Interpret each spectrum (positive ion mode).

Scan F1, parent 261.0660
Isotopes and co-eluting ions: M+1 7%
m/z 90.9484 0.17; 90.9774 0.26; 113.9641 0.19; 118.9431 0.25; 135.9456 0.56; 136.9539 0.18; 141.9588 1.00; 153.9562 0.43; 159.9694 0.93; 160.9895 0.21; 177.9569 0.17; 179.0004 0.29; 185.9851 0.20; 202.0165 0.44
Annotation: Probably not a sample metabolite as such: iron adduct ion, FeC9H19NO4+. Confidence 0.83. Retention 8.6 min. Energy setting: 30.

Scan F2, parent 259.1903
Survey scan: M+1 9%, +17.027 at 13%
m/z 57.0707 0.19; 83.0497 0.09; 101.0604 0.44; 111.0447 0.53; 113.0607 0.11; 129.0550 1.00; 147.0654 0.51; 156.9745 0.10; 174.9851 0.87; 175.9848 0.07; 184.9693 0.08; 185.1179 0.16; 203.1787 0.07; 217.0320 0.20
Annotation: Tentatively dibutyladipate, CCCCOC(=O)CCCCC(=O)OCCCC (C14H26O4, [M+H]+). Confidence 0.53. Retention 8.9 min. Energy setting: 30.
Candidates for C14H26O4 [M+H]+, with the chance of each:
  dibutyladipate, CCCCOC(=O)CCCCC(=O)OCCCC 0.53
  Diisobutyl adipate, CC(C)COC(=O)CCCCC(=O)OCC(C)C 0.19
  other 0.28
Peaks:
  185.1179 = C10H17O3+ loss of C4H10O
  147.0654 = C6H11O4+
  129.0550 = C6H9O3+
  113.0607 = C6H9O2+
  111.0447 = C6H7O2+
  101.0604 = C5H9O2+
  83.0497 = C5H7O+
  57.0707 = C4H9+

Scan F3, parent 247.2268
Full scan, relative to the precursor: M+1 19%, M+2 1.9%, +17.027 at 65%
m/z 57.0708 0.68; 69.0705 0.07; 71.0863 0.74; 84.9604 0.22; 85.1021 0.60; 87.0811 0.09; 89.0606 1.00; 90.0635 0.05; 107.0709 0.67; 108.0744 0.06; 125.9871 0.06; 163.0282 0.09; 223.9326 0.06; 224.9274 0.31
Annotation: Tentatively 2-(2-decoxyethoxy)ethanol, CCCCCCCCCCOCCOCCO or a related isomer (C14H30O3, [M+H]+). Confidence 0.67. Retention 9.0 min. Energy setting: 30.
Candidates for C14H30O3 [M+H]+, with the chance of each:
  2-(2-decoxyethoxy)ethanol, CCCCCCCCCCOCCOCCO 0.67
  other 0.33
Peaks:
  107.0709 = C4H11O3+
  87.0811 = C5H11O+
  85.1021 = C6H13+
  71.0863 = C5H11+
  69.0705 = C5H9+
  57.0708 = C4H9+

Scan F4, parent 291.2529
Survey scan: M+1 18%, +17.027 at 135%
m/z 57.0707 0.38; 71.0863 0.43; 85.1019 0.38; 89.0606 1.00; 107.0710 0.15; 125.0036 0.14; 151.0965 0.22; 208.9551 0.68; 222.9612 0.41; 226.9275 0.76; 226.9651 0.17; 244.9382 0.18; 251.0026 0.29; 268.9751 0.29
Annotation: Tentatively 2-[2-(2-decoxyethoxy)ethoxy]ethanol, CCCCCCCCCCOCCOCCOCCO or a related isomer (C16H34O4, [M+H]+). Some main peaks are unassigned, so the spectrum may be mixed. Retention 9.0 min. Energy setting: 30.

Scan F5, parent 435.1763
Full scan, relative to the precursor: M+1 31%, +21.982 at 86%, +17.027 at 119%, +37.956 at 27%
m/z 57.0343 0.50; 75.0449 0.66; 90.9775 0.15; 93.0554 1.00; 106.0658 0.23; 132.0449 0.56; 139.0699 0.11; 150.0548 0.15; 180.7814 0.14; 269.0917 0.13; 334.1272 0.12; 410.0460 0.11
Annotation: Ion formula probably C21H27N2O8+. Confidence 0.63. Retention 9.0 min. Energy setting: 30.
Candidates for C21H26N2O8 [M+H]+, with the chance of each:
  O=C(Nc1ccc(Cc2ccc(NC(=O)OCC(O)CO)cc2)cc1)OCC(O)CO (in silico) 0.18
  other 0.82
Peaks:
  150.0548 = C8H8NO2+
  132.0449 = C8H6NO+
  106.0658 = C7H8N+
  93.0554 = C3H9O3+
  75.0449 = C3H7O2+
  57.0343 = C3H5O+

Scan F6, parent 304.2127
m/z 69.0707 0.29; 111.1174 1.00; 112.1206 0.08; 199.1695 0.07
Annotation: Ranked ion formulas (unconfirmed): C15H30NO5+ (48% of fragment height). The spectrum may be mixed. Retention 9.1 min. Energy setting: 30.

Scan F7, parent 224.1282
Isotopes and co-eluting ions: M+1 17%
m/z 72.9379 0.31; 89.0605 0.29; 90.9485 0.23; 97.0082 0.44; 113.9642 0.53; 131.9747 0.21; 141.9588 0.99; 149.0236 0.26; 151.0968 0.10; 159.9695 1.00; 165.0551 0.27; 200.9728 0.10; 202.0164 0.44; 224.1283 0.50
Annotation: Ion formula probably C12H18NO3+. This spectrum alone may not be enough to confirm it. Some main peaks are unassigned, so the spectrum may be mixed. Retention 9.1 min. Energy setting: 30.

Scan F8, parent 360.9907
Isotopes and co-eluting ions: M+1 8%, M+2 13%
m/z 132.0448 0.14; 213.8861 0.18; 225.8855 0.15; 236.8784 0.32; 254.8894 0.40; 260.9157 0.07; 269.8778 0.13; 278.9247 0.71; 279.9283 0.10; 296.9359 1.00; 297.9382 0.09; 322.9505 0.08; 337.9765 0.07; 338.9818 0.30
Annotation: Likely inorganic or metal-containing ion. Confidence 0.80. Retention 9.2 min. Energy setting: 30.

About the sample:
Source given for the study: Reticulitermes speratus
MS platform: Q Exactive
Sample: organism: Reticulitermes speratus; tissue: Soldier midgut content; isolate: SMC_MT552
